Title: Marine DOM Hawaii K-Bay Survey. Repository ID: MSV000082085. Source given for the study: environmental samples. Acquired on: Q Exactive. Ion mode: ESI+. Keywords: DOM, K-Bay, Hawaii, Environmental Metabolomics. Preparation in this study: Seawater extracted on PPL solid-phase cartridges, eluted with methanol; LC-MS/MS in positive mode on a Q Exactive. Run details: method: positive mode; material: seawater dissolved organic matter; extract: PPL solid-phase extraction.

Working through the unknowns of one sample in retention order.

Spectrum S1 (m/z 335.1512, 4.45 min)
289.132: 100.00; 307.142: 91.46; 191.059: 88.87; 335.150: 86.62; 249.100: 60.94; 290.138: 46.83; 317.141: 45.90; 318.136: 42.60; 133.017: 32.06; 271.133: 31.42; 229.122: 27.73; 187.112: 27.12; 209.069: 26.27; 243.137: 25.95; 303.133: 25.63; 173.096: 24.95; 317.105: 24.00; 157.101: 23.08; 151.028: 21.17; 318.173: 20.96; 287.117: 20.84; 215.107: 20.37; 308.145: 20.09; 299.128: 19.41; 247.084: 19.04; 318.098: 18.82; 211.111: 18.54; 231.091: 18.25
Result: Likely metal adduct ion.

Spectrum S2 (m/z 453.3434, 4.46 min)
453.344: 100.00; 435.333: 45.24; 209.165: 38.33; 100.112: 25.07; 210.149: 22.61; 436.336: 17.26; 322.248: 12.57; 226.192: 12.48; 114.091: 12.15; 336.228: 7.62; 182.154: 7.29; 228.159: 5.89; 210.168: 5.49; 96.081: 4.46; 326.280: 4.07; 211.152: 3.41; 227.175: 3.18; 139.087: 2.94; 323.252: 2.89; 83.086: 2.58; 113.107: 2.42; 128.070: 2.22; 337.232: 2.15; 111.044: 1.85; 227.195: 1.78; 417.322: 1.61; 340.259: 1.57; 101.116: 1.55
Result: Small ions: 113.107 C6H13N2+, 100.112 C6H14N+, 96.081 C6H10N+, 83.086 C6H11+. No formula scored well. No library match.

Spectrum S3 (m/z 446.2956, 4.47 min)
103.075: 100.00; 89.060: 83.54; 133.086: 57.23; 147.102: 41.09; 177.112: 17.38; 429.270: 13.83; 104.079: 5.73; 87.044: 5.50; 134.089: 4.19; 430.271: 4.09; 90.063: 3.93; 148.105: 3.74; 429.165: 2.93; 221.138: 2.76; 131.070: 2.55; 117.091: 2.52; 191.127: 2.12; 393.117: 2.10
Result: Small ions: 89.060 C4H9O2+, 87.044 C4H7O2+. Possible markers: 89.060 (polyethylene glycol unit). No formula scored well. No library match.

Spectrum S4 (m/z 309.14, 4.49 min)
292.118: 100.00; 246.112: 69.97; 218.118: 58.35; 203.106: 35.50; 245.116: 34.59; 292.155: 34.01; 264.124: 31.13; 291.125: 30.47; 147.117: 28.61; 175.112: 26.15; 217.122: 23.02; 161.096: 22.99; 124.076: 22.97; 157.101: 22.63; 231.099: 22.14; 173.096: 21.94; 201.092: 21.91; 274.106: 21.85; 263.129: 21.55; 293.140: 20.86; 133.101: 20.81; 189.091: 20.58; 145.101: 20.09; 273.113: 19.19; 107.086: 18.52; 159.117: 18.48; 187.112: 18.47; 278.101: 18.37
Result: Small ions: 157.101 C12H13+, 145.101 C11H13+, 107.086 C8H11+. No formula scored well. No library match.

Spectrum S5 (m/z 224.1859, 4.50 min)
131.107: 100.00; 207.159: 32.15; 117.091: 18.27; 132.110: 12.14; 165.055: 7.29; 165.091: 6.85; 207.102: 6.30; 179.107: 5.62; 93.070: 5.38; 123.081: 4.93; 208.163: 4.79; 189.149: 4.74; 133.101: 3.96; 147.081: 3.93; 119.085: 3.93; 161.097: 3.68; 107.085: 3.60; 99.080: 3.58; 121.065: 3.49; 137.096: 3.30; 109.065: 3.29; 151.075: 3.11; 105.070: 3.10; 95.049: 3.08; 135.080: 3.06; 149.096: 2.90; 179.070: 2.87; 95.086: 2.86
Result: No formula scored well. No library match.

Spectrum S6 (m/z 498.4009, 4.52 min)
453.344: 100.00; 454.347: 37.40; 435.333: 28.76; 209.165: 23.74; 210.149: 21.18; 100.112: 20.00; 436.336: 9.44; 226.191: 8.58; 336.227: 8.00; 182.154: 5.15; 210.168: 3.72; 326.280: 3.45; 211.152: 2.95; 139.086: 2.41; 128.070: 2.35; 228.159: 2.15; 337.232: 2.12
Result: Small ions: 100.112 C6H14N+. No formula scored well. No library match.

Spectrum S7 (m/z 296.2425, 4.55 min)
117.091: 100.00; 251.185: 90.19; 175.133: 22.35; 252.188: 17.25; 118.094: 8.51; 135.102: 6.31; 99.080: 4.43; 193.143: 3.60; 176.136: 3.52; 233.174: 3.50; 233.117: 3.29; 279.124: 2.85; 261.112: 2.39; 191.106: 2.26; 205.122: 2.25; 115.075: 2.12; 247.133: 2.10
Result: Small ions: 135.102 C6H15O3+. No formula scored well. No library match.

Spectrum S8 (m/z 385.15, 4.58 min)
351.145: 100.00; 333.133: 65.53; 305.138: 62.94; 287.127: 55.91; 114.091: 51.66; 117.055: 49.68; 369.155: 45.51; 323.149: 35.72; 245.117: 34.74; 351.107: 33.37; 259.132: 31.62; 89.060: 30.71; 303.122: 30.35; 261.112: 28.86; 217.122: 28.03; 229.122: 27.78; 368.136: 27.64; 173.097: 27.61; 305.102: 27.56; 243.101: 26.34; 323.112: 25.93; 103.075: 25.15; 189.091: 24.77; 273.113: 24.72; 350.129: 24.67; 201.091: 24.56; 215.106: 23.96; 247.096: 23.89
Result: Likely metal adduct ion.

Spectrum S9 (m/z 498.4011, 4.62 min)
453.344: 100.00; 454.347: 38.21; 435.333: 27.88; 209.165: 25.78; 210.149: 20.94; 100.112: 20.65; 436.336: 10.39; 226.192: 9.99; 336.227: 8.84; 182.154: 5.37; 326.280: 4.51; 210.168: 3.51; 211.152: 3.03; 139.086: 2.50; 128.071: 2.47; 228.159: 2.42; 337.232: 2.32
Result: Small ions: 100.112 C6H14N+. No formula scored well. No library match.

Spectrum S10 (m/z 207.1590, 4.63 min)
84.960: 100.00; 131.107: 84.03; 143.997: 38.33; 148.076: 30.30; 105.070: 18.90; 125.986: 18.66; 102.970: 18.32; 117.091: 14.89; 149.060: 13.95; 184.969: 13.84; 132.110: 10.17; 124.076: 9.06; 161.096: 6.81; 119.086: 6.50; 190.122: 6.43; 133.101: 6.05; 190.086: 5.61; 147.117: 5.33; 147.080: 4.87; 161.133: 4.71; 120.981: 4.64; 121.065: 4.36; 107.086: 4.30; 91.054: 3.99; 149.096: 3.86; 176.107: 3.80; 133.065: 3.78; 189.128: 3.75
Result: No formula scored well. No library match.

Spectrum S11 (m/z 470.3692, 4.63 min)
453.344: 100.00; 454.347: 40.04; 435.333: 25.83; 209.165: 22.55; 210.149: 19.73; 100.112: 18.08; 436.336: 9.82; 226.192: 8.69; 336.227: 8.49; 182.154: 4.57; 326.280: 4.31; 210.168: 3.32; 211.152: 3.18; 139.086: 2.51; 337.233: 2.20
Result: Small ions: 100.112 C6H14N+. No formula scored well. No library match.

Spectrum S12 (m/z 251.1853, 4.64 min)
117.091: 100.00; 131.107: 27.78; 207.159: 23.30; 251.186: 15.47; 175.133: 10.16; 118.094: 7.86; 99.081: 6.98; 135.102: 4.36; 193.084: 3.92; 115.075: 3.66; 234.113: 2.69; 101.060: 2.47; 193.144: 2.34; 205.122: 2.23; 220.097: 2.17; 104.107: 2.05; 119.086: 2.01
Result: No formula scored well. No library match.

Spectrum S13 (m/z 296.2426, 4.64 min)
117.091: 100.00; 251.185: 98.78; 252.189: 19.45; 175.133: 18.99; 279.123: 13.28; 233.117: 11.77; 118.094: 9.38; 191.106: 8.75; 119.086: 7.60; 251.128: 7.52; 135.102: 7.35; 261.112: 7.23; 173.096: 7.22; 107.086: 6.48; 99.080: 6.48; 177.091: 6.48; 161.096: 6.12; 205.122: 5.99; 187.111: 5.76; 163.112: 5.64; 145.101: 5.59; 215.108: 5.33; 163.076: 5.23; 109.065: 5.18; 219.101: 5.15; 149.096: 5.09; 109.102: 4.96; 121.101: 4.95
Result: Small ions: 135.102 C6H15O3+, 107.086 C8H11+. No formula scored well. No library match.

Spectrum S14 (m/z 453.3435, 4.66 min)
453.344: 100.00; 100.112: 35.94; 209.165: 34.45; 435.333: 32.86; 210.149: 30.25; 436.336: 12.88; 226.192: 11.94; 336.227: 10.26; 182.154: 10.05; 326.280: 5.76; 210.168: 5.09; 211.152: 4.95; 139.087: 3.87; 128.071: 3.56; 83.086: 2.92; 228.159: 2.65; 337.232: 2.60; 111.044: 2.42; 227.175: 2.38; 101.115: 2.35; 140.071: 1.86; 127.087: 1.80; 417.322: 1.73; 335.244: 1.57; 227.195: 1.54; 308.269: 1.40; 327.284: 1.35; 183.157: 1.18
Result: Small ions: 100.112 C6H14N+, 83.086 C6H11+. No formula scored well. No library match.

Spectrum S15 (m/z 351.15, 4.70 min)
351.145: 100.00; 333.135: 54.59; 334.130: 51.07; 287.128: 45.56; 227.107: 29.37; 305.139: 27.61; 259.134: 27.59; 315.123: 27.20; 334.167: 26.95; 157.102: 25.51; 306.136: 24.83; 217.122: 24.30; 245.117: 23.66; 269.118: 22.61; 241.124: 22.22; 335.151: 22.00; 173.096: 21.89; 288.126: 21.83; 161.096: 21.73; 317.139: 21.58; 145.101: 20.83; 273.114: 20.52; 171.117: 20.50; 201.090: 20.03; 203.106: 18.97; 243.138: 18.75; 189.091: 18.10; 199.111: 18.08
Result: Reads as calcium adduct ion (CaC14H31O5S+).

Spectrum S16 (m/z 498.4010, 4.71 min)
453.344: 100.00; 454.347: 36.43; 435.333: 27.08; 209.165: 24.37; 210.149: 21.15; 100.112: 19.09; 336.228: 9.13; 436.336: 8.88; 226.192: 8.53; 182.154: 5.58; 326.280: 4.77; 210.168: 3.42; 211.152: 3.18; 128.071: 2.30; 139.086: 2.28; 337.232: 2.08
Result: Small ions: 100.112 C6H14N+. No formula scored well. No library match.

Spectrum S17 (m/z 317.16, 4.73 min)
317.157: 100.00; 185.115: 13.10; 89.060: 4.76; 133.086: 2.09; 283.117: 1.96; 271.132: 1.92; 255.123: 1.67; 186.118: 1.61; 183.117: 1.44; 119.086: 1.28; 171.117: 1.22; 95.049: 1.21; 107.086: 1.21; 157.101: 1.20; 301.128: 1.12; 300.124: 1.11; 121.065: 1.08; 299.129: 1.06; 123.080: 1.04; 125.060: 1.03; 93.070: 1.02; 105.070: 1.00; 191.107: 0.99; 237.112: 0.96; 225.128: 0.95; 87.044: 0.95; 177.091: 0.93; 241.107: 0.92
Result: Small ions: 133.086 C6H13O3+, 121.065 C8H9O+, 119.086 C9H11+, 107.086 C8H11+, 105.070 C8H9+, 93.070 C7H9+, 89.060 C4H9O2+, 87.044 C4H7O2+. Possible markers: 133.086 (polyethylene glycol unit), 89.060 (polyethylene glycol unit). No formula scored well. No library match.

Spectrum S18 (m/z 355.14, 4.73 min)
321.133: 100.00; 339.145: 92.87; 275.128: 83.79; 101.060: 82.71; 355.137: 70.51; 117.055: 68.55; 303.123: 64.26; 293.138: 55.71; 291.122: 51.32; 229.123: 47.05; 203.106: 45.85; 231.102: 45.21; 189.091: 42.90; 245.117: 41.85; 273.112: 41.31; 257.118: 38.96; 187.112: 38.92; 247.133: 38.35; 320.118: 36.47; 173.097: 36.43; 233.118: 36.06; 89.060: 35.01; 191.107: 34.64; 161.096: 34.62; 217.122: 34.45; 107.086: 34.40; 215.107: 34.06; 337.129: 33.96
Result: Reads as calcium adduct ion (CaC14H28O6Na+).

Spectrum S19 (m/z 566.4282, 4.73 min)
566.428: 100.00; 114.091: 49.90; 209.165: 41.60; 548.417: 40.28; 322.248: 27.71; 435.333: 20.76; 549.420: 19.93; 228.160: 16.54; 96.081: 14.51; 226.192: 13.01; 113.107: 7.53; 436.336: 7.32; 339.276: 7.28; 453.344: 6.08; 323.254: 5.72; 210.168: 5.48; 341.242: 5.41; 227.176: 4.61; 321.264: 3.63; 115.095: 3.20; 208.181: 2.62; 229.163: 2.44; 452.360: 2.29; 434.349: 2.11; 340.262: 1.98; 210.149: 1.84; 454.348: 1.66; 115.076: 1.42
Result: Small ions: 113.107 C6H13N2+, 96.081 C6H10N+. No formula scored well. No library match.
